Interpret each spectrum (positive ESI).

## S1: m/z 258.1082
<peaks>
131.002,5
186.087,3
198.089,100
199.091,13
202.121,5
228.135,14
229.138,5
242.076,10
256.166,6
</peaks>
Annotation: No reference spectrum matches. Formula candidates: C10H16N3O5+ (score 0.12, explains 55%). Losses from the precursor: C2H4O2 to 198.089. It comes off at 5.1 min.

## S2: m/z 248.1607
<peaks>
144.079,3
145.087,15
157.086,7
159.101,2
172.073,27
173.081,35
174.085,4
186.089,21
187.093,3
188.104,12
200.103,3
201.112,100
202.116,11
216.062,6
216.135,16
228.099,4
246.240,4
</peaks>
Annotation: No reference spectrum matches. Formula candidates: C10H22N3O4+ (score 0.15, explains 74%). Losses from the precursor: CH4O to 216.135. It comes off at 5.0 min.

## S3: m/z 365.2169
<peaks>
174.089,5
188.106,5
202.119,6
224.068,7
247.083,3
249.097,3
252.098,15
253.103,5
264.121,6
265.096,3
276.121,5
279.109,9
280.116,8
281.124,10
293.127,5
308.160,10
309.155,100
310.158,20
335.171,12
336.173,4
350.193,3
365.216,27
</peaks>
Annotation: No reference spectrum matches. Formula candidates: C18H29N4O4+ (score 0.22, explains 82%). Losses from the precursor: C4H8 to 309.155. It comes off at 5.1 min.

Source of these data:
Source given for the study: food metagenome
Mass spectrometer: maXis
Study design: Untargeted LC-MS/MS metabolomics of non-fermented liquid foods and beverages such as sauces, juices, milks and sodas, from the Global FoodOmics project. Samples are ethanol extracts of diverse food items, with blanks and a standard mix as controls.
Sample metadata: method: C18 RP-UHPLC, positive mode, maXis Impact; extract: ethanol
Title: GFOP - Food - Plate8 normalLQ
Tags: Global FoodOmics, GFOP, food, beverage, liquid, metabolome
Repository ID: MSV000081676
